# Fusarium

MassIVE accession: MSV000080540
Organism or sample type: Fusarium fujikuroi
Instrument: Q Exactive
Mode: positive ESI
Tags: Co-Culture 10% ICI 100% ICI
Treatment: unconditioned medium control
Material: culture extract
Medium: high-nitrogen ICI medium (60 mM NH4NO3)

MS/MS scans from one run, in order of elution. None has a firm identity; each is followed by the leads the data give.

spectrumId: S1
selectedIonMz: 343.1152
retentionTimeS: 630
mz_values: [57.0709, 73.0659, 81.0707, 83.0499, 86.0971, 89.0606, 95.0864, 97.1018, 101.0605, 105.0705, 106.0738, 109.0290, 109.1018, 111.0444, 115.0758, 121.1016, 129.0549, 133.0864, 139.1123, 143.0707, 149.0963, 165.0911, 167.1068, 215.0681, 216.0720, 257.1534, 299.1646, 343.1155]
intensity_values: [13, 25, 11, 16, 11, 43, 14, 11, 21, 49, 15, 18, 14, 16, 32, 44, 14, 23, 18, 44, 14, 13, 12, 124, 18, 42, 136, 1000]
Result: C17H20NaO6+; most likely C17H20O6 as [M+Na]+. No structure assigned. Another ion of the same compound would help confirm this.

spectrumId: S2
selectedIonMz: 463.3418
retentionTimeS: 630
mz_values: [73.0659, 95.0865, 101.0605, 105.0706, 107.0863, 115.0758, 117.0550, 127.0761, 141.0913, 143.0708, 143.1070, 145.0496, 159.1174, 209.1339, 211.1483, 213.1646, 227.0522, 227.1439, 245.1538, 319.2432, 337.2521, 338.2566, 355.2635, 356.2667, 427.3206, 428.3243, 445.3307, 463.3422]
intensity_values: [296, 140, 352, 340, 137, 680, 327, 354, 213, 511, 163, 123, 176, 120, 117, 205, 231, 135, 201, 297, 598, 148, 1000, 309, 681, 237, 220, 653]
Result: Main product ions: 427.3206 C28H43O3+, 127.0761 C7H11O2+, 115.0758 C6H11O2+, 101.0605 C5H9O2+. Ion formula C28H47O5+; adduct and structure open. Class: Steroids and steroid derivatives.

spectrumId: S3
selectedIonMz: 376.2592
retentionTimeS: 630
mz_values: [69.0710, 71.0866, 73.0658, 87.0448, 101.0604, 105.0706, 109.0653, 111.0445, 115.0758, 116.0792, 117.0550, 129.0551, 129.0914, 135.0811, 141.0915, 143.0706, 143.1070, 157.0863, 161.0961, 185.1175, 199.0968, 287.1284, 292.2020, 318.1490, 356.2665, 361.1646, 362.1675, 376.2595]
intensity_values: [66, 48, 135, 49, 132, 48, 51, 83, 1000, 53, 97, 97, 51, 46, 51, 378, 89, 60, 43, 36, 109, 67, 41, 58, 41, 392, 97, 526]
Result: C21H34N3O3+; most likely C21H33N3O3 as [M+H]+. No structure assigned. A better scan would help confirm this.
Chance of each structure for C21H33N3O3 [M+H]+: CC(C)(C)C(=O)Nc1cc(NC(=O)C(C)(C)C)cc(NC(=O)C(C)(C)C)c1 (0.14); other (0.86)

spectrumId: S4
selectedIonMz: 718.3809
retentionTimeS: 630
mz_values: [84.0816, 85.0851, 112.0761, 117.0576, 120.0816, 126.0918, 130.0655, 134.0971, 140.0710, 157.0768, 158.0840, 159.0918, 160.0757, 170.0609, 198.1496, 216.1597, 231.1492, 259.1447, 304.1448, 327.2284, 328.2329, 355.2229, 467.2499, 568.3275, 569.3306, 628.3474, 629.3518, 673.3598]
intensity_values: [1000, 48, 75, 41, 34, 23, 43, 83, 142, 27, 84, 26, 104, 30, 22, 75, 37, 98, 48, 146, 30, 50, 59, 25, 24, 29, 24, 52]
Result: Tentative composition C39H52N5O8+. Another ion of the same compound would help confirm this.

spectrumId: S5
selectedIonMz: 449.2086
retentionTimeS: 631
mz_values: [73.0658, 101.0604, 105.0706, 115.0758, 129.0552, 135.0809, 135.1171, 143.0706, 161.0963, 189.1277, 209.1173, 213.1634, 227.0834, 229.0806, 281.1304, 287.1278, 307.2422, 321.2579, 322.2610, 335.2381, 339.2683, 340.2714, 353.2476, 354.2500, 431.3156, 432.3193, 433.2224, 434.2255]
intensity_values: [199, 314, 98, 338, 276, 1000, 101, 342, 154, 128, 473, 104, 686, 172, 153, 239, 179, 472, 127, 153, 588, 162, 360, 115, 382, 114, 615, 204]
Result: Peaks explained: 353.2476 C24H33O2+, 227.0834 C12H16ClO2+, 209.1173 C12H17O3+, 135.0809 C9H11O+, 115.0758 C6H11O2+, 101.0604 C5H9O2+. C25H34ClO5+; most likely C25H33ClO5 as [M+H]+. No structure assigned. Class: Benzene and substituted derivatives.

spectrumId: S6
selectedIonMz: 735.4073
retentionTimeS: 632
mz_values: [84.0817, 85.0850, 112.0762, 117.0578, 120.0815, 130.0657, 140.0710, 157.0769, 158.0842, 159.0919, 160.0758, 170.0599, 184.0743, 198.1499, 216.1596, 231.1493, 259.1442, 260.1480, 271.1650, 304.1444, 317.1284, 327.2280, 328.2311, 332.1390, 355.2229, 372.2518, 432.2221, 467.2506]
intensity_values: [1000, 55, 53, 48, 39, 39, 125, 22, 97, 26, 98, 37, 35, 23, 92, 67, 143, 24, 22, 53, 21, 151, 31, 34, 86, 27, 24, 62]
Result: Small ions: 140.0710 C7H10NO2+, 112.0762 C6H10NO+, 84.0817 C5H10N+. Possible markers: 84.0817 (lysine or pipecolate immonium).

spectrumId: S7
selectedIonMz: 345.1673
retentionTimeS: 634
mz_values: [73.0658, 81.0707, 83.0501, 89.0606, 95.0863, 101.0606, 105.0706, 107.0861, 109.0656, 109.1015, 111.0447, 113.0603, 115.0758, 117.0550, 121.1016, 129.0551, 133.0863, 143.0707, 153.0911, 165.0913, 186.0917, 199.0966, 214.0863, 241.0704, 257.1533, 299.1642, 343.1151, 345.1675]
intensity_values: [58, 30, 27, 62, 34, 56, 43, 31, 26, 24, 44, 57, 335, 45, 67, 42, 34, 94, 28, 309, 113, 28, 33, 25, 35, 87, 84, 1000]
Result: Fragments: 165.0913 C10H13O2+, 121.1016 C9H13+, 115.0758 C6H11O2+. C18H26NaO5+; most likely C18H26O5 as [M+Na]+. No structure assigned.

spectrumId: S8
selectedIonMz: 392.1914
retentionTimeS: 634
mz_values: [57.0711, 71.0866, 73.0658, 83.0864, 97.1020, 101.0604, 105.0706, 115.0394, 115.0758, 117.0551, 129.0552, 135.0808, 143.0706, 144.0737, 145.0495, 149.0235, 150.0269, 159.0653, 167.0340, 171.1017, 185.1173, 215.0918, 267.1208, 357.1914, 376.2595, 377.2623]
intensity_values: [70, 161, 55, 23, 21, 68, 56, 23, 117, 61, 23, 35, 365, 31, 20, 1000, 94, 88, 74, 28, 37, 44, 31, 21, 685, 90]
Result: Main product ions: 159.0653 C7H11O4+, 149.0235 C8H5O3+, 115.0758 C6H11O2+, 71.0866 C5H11+. C17H30NO9+; most likely C17H26O9 as [M+NH4]+. No structure assigned.

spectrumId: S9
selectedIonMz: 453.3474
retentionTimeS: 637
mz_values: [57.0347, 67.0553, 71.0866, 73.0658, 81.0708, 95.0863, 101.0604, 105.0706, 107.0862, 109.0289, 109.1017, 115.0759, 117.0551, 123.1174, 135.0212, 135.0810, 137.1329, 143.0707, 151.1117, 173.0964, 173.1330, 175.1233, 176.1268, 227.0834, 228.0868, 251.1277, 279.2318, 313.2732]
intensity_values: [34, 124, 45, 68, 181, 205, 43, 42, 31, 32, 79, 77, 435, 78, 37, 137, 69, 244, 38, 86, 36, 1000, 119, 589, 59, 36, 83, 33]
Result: Tentative composition C29H45N2O2+. A better scan would help confirm this.

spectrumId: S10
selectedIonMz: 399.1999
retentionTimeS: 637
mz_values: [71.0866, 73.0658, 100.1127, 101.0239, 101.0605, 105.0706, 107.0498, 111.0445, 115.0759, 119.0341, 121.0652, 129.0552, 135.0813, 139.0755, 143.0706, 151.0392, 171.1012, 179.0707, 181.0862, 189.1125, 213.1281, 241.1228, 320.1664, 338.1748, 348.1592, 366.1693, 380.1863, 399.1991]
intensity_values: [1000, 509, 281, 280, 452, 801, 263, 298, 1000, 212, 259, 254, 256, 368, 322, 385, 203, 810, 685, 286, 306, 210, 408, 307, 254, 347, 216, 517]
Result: Small ions: 115.0759 C6H11O2+, 105.0706 C8H9+, 101.0605 C5H9O2+.

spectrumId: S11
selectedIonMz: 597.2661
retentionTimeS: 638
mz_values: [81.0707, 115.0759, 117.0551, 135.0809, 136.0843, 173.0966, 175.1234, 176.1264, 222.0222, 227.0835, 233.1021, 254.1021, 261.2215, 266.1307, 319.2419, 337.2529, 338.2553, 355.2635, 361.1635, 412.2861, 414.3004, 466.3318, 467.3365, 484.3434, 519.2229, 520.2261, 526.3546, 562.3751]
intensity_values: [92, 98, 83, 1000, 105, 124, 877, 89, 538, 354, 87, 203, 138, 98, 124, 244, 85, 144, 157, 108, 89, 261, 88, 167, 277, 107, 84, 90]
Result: Precursor loses C6H6 to 519.2229. Small ions: 135.0809 C9H11O+, 115.0759 C6H11O2+, 81.0707 C6H9+.

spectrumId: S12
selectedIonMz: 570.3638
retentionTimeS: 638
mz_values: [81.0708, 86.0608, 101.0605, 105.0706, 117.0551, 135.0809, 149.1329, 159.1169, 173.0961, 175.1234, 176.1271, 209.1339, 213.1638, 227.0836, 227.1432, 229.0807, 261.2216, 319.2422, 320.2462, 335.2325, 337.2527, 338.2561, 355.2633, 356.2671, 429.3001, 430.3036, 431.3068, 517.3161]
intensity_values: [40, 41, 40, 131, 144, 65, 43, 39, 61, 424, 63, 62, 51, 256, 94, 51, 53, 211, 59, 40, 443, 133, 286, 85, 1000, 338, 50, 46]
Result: Small ions: 135.0809 C9H11O+, 117.0551 C5H9O3+, 105.0706 C8H9+.

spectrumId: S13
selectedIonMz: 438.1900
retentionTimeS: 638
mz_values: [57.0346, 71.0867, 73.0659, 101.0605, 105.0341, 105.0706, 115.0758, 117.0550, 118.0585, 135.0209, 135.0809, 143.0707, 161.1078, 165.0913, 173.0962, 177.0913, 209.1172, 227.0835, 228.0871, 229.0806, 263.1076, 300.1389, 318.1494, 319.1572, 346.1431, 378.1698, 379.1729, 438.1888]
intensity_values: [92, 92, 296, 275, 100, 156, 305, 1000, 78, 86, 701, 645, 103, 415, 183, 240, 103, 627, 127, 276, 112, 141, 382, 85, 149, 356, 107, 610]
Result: C23H29NNaO6+; most likely C23H29NO6 as [M+Na]+. No structure assigned. A better scan would help confirm this.
Chance of each structure for C23H29NO6 [M+Na]+: CC=C(C=C(C)C=C(C)C=CC=C(C)C(=O)C1C(=O)NC2(O)CCOC12)C(=O)OC (0.29); other (0.71)

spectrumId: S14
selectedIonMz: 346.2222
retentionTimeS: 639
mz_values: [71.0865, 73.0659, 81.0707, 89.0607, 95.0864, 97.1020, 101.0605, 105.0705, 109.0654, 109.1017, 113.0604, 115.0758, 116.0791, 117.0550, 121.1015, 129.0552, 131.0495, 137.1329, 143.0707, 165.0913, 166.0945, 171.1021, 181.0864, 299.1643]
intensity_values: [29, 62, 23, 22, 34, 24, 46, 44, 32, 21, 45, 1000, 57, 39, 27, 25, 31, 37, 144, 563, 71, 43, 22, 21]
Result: Main product ions: 165.0913 C10H13O2+, 115.0758 C6H11O2+, 101.0605 C5H9O2+, 73.0659 C4H9O+. C17H32NO6+; most likely C17H28O6 as [M+NH4]+. No structure assigned.

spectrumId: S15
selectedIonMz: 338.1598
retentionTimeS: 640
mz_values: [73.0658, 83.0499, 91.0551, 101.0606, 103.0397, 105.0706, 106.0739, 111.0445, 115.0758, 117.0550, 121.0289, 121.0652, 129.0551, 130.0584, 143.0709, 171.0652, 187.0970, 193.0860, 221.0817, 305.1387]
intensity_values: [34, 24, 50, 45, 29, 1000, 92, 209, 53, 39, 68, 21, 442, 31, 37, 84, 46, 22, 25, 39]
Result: Peaks explained: 171.0652 C8H11O4+, 129.0551 C6H9O3+, 121.0289 C7H5O2+, 115.0758 C6H11O2+, 111.0445 C6H7O2+, 105.0706 C8H9+. C17H24NO6+; most likely C17H20O6 as [M+NH4]+. No structure assigned.

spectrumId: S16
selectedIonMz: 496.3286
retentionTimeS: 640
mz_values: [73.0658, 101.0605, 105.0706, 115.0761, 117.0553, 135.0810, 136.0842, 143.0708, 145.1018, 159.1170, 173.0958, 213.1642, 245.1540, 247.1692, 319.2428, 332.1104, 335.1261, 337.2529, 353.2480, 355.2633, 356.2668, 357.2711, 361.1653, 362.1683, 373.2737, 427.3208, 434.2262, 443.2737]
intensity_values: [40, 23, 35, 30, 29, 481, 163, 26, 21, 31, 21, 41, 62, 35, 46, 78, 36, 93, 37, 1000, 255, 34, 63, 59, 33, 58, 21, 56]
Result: Fragments: 355.2633 C24H35O2+, 337.2529 C24H33O+, 319.2428 C24H31+, 245.1540 C16H21O2+, 213.1642 C16H21+, 135.0810 C9H11O+. Tentatively CC(=O)C(=O)OC1CCC2(C)C(C1)CC(O)C1C2CC(O)C2(C)C(C(C)CCC(=O)O)CCC12 or a related isomer (C27H42O7, [M+NH4]+). Class: Steroids and steroid derivatives.
Chance of each structure for C27H42O7 [M+NH4]+: CC(=O)C(=O)OC1CCC2(C)C(C1)CC(O)C1C2CC(O)C2(C)C(C(C)CCC(=O)O)CCC12 (0.35); COC(=O)CCC(C)C1CCC2C3C(OC=O)CC4CC(O)CCC4(C)C3CC(OC=O)C12C (0.03); other (0.62)

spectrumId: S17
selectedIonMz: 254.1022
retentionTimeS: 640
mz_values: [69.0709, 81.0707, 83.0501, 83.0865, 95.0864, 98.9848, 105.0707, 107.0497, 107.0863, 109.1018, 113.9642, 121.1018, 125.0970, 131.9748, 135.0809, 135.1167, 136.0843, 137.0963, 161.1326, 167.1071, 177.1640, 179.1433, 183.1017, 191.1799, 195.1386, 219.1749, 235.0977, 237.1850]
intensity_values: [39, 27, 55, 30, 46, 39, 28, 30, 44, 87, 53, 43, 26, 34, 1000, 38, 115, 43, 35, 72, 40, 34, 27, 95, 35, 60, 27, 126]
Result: Tentative composition C12H16NO5+. This spectrum alone may not be enough to confirm it.

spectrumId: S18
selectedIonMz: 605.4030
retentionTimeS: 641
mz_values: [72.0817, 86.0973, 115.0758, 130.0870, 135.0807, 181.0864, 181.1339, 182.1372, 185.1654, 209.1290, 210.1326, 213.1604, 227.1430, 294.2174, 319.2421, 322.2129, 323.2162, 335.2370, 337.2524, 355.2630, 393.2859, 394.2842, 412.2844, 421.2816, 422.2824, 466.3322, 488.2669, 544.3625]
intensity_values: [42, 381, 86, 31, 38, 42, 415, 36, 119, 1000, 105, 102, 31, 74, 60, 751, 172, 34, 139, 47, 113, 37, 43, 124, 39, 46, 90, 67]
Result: Small ions: 115.0758 C6H11O2+, 86.0973 C5H12N+. Possible markers: 86.0973 (leucine or isoleucine immonium).

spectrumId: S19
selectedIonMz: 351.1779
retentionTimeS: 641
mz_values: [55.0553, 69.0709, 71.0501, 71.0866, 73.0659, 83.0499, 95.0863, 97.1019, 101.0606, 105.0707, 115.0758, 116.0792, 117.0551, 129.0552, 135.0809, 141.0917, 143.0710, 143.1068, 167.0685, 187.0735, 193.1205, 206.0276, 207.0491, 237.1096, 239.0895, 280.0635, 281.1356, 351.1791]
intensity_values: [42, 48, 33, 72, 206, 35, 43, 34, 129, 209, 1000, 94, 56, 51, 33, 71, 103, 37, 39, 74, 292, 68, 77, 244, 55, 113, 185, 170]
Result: C17H28NaO6+; most likely C17H28O6 as [M+Na]+. No structure assigned. Another ion of the same compound would help confirm this.
